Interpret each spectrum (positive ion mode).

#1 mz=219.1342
55.0546 [3]
56.9651 [2]
60.0447 [100] C2H6NO+
67.0545 [2]
70.0653 [11] C4H8N+
72.0809 [23] C4H10N+
74.0602 [3]
79.0542 [2]
81.0700 [3]
84.0445 [3]
84.0809 [9] C5H10N+
86.0965 [71] C5H12N+
87.0553 [4]
91.0543 [3]
93.0698 [3]
95.0855 [3]
99.0264 [3]
107.0857 [3]
110.0714 [7]
113.0599 [10] C6H9O2+
116.0531 [6]
116.0706 [4]
120.0810 [15] C8H10N+
121.1013 [3]
128.1072 [2]
129.1025 [2]
132.1021 [64] C6H14NO2+
154.9422 [4]
156.0770 [3]
159.1128 [4] C7H15N2O2+
172.9540 [4]
173.1287 [32] C8H17N2O2+
175.1198 [3]
201.1232 [7] C9H17N2O3+
202.0527 [2]
219.1336 [23] C9H19N2O4+ (precursor)
Result: C9H19N2O4+; most likely C9H18N2O4 as [M+H]+. No structure assigned. Estimated probability 0.99. Retention time: 0.9 min.
Ranked candidates for C9H18N2O4 [M+H]+: 0.30 Serylleucine, CC(C)CC(NC(=O)C(N)CO)C(=O)O | 0.13 Ser-Ile, CCC(C)C(NC(=O)C(N)CO)C(=O)O | 0.57 none of these

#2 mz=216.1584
55.0547 [3]
56.0499 [8] C3H6N+
56.9651 [6]
60.0447 [3]
60.0560 [8]
62.0604 [4]
67.0545 [5] C5H7+
69.0702 [4] C5H9+
70.0653 [39] C4H8N+
72.0809 [22] C4H10N+
74.0602 [3]
81.0337 [4] C5H5O+
84.0445 [11] C4H6NO+
84.0809 [100] C5H10N+
84.9598 [5]
85.0842 [4]
86.0966 [22] C5H12N+
91.0545 [3]
98.0602 [5] C5H8NO+
110.0603 [3]
110.0717 [3]
112.0871 [5]
115.0866 [4]
116.0707 [6] C5H10NO2+
121.0650 [3]
128.0707 [4]
129.1024 [20]
130.0866 [9] C6H12NO2+
147.1128 [4]
157.1088 [3]
170.0815 [3]
170.1183 [4] C9H16NO2+
175.1191 [12]
198.1126 [4]
198.1489 [6] C11H20NO2+
216.1595 [16] C11H22NO3+ (precursor)
Result: C11H22NO3+; most likely C11H21NO3 as [M+H]+. No structure assigned. Estimated probability 0.83. Retention time: 0.8 min.

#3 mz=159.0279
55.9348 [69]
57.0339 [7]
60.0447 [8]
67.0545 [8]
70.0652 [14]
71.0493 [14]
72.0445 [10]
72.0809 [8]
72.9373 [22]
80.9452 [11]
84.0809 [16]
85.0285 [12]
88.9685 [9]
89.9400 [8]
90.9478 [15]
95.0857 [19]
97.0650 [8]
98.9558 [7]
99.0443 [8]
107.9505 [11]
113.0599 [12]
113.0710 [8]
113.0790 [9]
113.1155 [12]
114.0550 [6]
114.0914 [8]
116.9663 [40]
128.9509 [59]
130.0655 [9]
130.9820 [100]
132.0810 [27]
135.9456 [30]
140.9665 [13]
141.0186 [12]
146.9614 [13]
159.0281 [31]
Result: Neutral losses: H2O to 141.0186, C2H2O3 to 85.0285. By mass alone: 141.0186 C6H5O4+, 99.0443 C5H7O2+, 85.0285 C4H5O2+, 71.0493 C4H7O+, 57.0339 C3H5O+. Retention time: 0.8 min.

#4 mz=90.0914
56.9652 [14]
57.0577 [2]
70.0128 [1]
70.0653 [6]
72.0446 [1]
72.0809 [100] C4H10N+
79.0182 [2]
90.0915 [52] C4H12NO+ (precursor)
Result: Tentatively Dimethylethanolamine, CN(C)CCO or a related isomer (C4H11NO, [M+H]+). Estimated probability 0.51. Retention time: 0.7 min.
Ranked candidates for C4H11NO [M+H]+: 0.49 Dimethylethanolamine, CN(C)CCO | 0.51 none of these

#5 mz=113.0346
67.0545 [1]
68.0133 [1]
69.0337 [5]
70.0289 [38] C3H4NO+
70.0654 [1]
95.0241 [3] C4H3N2O+
96.0081 [24] C4H2NO2+
113.0346 [100] C4H5N2O2+ (precursor)
Result: Tentatively Uracil, O=c1cc[nH]c(=O)[nH]1 or a related isomer (C4H4N2O2, [M+H]+). Class: Diazines. Estimated probability 0.58. Retention time: 0.8 min.
Ranked candidates for C4H4N2O2 [M+H]+: 0.44 Uracil, O=c1cc[nH]c(=O)[nH]1 | 0.56 none of these

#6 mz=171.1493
55.0182 [4] C3H3O+
55.0546 [36] C4H7+
67.0545 [7] C5H7+
69.0701 [12] C5H9+
70.0653 [8] C4H8N+
72.0445 [70] C3H6NO+
72.0809 [24] C4H10N+
79.0544 [9] C6H7+
80.9452 [9]
81.0700 [7] C6H9+
83.0492 [5] C5H7O+
83.0856 [26] C6H11+
84.0446 [7] C4H6NO+
84.0809 [12] C5H10N+
86.0965 [100] C5H12N+
89.0710 [62] C3H9N2O+
93.0699 [6] C7H9+
97.0650 [6] C6H9O+
97.1013 [10] C7H13+
98.0966 [6] C6H12N+
98.9557 [4]
100.0758 [6] C5H10NO+
107.0856 [9] C8H11+
110.0714 [8]
111.0442 [8]
111.0808 [4] C7H11O+
116.9663 [29]
125.0608 [5]
125.0700 [4]
125.0964 [9] C8H13O+
126.0552 [5]
126.0915 [6] C7H12NO+
142.9820 [27]
143.1180 [24] C7H15N2O+
153.0910 [5]
171.1493 [77] C9H19N2O+ (precursor)
Result: C9H19N2O+; most likely C9H18N2O as [M+H]+. No structure assigned. Estimated probability 0.89. Retention time: 0.8 min.
Ranked candidates for C9H18N2O [M+H]+: 0.15 3-Cyclohexyl-1,1-dimethylurea, CN(C)C(=O)NC1CCCCC1 | 0.04 [(E)-hex-2-enyl] N,N-dimethylcarbamimidate, CCCC=CCOC(=N)N(C)C | 0.81 none of these

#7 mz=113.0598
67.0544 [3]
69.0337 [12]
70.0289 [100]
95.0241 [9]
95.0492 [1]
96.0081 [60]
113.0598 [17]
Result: C6H9O2+; most likely C6H8O2 as [M+H]+. No structure assigned. Retention time: 0.8 min.

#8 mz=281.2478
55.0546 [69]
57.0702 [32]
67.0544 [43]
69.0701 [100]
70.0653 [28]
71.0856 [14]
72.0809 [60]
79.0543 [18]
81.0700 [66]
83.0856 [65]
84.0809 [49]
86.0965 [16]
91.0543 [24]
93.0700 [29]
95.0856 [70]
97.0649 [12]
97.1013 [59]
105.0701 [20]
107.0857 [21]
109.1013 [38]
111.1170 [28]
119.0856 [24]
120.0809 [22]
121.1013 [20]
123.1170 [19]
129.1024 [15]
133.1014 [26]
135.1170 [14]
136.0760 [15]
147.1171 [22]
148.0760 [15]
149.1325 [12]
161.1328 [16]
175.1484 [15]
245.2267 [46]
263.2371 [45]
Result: Neutral losses: H2O to 263.2371, 2 H2O to 245.2267. By mass alone: 149.1325 C11H17+, 135.1170 C10H15+, 123.1170 C9H15+, 121.1013 C9H13+, 111.1170 C8H15+, 109.1013 C8H13+, 107.0857 C8H11+, 97.1013 C7H13+, 97.0649 C6H9O+, 95.0856 C7H11+, 93.0700 C7H9+, 83.0856 C6H11+, 81.0700 C6H9+, 79.0543 C6H7+, 72.0809 C4H10N+, 71.0856 C5H11+, 70.0653 C4H8N+, 69.0701 C5H9+, 67.0544 C5H7+, 57.0702 C4H9+, 55.0546 C4H7+. Retention time: 0.9 min.

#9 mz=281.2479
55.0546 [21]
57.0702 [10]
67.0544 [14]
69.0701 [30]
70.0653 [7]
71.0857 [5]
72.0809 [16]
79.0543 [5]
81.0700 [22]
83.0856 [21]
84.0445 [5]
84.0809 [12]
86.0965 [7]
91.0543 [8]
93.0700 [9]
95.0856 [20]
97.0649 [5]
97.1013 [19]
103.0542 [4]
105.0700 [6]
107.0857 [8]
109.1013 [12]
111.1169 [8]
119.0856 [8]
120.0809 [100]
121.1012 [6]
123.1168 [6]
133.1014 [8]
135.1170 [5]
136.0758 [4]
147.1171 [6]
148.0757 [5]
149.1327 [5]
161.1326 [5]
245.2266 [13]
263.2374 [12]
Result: Neutral losses: H2O to 263.2374, 2 H2O to 245.2266. By mass alone: 135.1170 C10H15+, 123.1168 C9H15+, 121.1012 C9H13+, 111.1169 C8H15+, 109.1013 C8H13+, 107.0857 C8H11+, 97.1013 C7H13+, 95.0856 C7H11+, 93.0700 C7H9+, 83.0856 C6H11+, 81.0700 C6H9+, 79.0543 C6H7+, 72.0809 C4H10N+, 70.0653 C4H8N+, 69.0701 C5H9+, 67.0544 C5H7+, 57.0702 C4H9+, 55.0546 C4H7+. Retention time: 0.8 min.

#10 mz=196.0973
56.0505 [9] C3H6N+
61.0116 [4]
70.0653 [15] C4H8N+
72.0809 [6] C4H10N+
80.0496 [9] C5H6N+
80.9452 [15]
83.0493 [5] C5H7O+
84.0809 [24] C5H10N+
86.0965 [15]
98.9558 [5]
105.0701 [7] C8H9+
108.0445 [21] C6H6NO+
111.0442 [12] C6H7O2+
116.9663 [24]
117.0574 [5]
120.0810 [7] C8H10N+
129.1024 [7]
130.0862 [7] C6H12NO2+
130.9819 [8]
131.9534 [6]
132.0809 [4] C9H10N+
136.0758 [11] C8H10NO+
136.9313 [10]
137.0600 [8] C8H9O2+
142.9821 [14]
144.9976 [11]
147.1129 [5]
150.0916 [18] C9H12NO+
154.1229 [5]
154.9419 [22]
154.9819 [19]
168.1021 [100] C9H14NO2+
172.9528 [27]
172.9926 [23]
178.0860 [7] C10H12NO2+
196.0966 [96] C10H14NO3+ (precursor)
Result: Tentative composition C10H14NO3+. Estimated probability 0.90. Retention time: 0.7 min.

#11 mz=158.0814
54.9473 [7]
55.0547 [5] C4H7+
56.0499 [22] C3H6N+
67.0545 [10] C5H7+
69.0336 [6] C4H5O+
69.0701 [14] C5H9+
70.0653 [51] C4H8N+
70.9419 [9]
72.0809 [6] C4H10N+
74.0602 [5] C3H8NO+
78.9972 [20]
84.0445 [19] C4H6NO+
84.0809 [53] C5H10N+
86.0965 [12] C5H12N+
88.9524 [4]
94.0654 [5] C6H8N+
95.0493 [10] C6H7O+
97.0077 [23]
98.0602 [25] C5H8NO+
98.0966 [5]
102.0551 [10] C4H8NO2+
106.9921 [44]
111.9685 [28]
112.0218 [5]
112.0758 [93] C6H10NO+
112.1122 [100]
113.0598 [5] C6H9O2+
116.0708 [15] C5H10NO2+
125.0027 [30]
129.9870 [6]
130.0652 [6]
130.0862 [9] C6H12NO2+
140.0708 [21] C7H10NO2+
140.1066 [5]
143.0732 [5]
158.0813 [54] C7H12NO3+ (precursor)
Result: The ion is C7H12NO3+. Estimated probability 1.00. Retention time: 0.9 min.

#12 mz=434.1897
58.0654 [3] C3H8N+
68.0497 [2] C4H6N+
70.0653 [12] C4H8N+
72.0809 [25] C4H10N+
74.0061 [2] C2H4NS+
84.0444 [2] C4H6NO+
84.0809 [12] C5H10N+
86.0965 [4] C5H12N+
99.0555 [3] C4H7N2O+
107.9937 [5] C2H6NS2+
110.0966 [3] C7H12N+
112.0395 [9] C5H6NO2+
112.1123 [8] C7H14N+
120.0809 [8] C8H10N+
127.0868 [27] C6H11N2O+
129.1024 [3] C6H13N2O+
129.1388 [2] C7H17N2+
137.0460 [9]
146.0273 [2] C5H8NO2S+
151.0867 [4] C8H11N2O+
159.0587 [7] C6H11N2OS+
166.0866 [2] C9H12NO2+
169.0974 [22] C8H13N2O2+
183.1137 [3] C9H15N2O2+
198.1605 [2] C10H20N3O+
201.0696 [14]
235.0567 [3] C8H15N2O2S2+
240.1704 [4] C12H22N3O2+
257.1987 [2]
272.1424 [3] C12H22N3O2S+
304.1158 [1] C12H22N3O2S2+
306.1309 [2] C12H24N3O2S2+
323.1569 [5] C12H27N4O2S2+
392.1790 [2] C15H30N5O3S2+
416.1763 [3]
434.1893 [100] C17H32N5O4S2+ (precursor)
Result: C17H32N5O4S2+; most likely C17H31N5O4S2 as [M+H]+. No structure assigned. Estimated probability 0.84. Retention time: 0.7 min.

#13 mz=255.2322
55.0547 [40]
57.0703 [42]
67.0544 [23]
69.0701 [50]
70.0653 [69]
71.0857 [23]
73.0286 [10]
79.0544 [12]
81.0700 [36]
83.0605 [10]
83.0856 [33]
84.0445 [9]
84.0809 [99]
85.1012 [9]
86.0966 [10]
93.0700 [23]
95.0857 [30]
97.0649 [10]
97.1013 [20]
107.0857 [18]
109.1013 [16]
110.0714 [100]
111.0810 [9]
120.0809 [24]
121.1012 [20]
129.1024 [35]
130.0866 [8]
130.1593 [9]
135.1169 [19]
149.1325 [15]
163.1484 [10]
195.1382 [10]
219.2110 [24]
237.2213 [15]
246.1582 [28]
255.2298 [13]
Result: Neutral losses: H2O to 237.2213, 2 H2O to 219.2110. By mass alone: 111.0810 C7H11O+, 109.1013 C8H13+, 97.1013 C7H13+, 97.0649 C6H9O+, 95.0857 C7H11+, 85.1012 C6H13+, 83.0856 C6H11+, 81.0700 C6H9+, 73.0286 C3H5O2+, 71.0857 C5H11+, 69.0701 C5H9+, 67.0544 C5H7+, 57.0703 C4H9+, 55.0547 C4H7+. Retention time: 0.9 min.

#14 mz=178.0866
56.0499 [9] C3H6N+
56.9652 [7]
58.0651 [6] C3H8N+
62.9817 [5]
68.0493 [5] C4H6N+
69.0333 [5] C4H5O+
70.0652 [8] C4H8N+
84.0445 [13] C4H6NO+
84.0809 [54]
88.0216 [17]
91.0543 [22] C7H7+
104.0495 [25] C7H6N+
105.0700 [15] C8H9+
109.0280 [6] C6H5O2+
111.0441 [9] C6H7O2+
115.0543 [8] C9H7+
117.0575 [8]
117.0694 [5] C9H9+
119.0493 [16] C8H7O+
122.0603 [10] C7H8NO+
129.1017 [6]
132.0447 [12] C8H6NO+
132.0810 [48] C9H10N+
136.0387 [9] C7H6NO2+
136.0752 [12] C8H10NO+
136.9316 [8]
146.0319 [7]
150.0152 [5]
150.0544 [18] C8H8NO2+
150.0655 [8]
150.0914 [16] C9H12NO+
154.9417 [18]
160.0396 [54]
160.0759 [100] C10H10NO+
172.9527 [21]
178.0854 [82] C10H12NO2+ (precursor)
Result: Likely 5-Hydroxytryptophol, OCCc1c[nH]c2ccc(O)cc12 (C10H11NO2, [M+H]+). Estimated probability 0.81. Retention time: 0.7 min.
Ranked candidates for C10H11NO2 [M+H]+: 0.81 5-Hydroxytryptophol, OCCc1c[nH]c2ccc(O)cc12 | 0.19 none of these

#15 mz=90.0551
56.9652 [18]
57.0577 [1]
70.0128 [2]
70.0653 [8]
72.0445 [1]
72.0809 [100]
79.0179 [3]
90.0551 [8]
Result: The ion is C3H8NO2+. Some main peaks are unassigned, so the spectrum may be mixed. Retention time: 0.8 min.

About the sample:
Sample origin: Mus musculus
Instrument: Q Exactive
Sample: setting: 5 cm from anus; health: Chagas disease; time: 12 days post infection; material: large intestine tissue; treatment: Trypanosoma cruzi infection; method: reverse phase C8, positive ESI, Q Exactive Plus, ddMS2
Project: Mice GIMap Large-Intestine Positive
